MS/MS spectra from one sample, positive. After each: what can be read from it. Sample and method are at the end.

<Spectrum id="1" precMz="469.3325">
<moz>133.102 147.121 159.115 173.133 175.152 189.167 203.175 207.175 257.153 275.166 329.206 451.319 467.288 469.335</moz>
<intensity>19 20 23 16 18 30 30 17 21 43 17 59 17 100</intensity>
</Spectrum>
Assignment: Ion formula C30H45O4+; adduct and structure open. RT 7.1 min.

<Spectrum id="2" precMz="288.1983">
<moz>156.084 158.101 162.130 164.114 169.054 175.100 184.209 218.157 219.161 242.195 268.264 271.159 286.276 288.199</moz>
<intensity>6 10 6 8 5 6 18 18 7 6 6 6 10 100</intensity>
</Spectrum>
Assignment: Mass differences fit CH2O2 to 242.195. Ion formula probably C18H26NO2+. A better scan would help confirm this. RT 7.3 min.

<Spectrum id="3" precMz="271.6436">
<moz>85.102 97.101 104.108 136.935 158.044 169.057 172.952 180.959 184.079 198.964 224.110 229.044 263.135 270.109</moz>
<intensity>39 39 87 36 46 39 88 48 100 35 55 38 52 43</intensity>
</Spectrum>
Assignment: Unassigned. RT 7.5 min.

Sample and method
Sample origin: Mus musculus
Mass spectrometer: Bruker impact HD (Q-TOF)
Preparation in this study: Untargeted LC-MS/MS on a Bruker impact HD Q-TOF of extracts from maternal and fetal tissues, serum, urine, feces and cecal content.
This injection: time: embryonic day 17.5; material: colon
Project: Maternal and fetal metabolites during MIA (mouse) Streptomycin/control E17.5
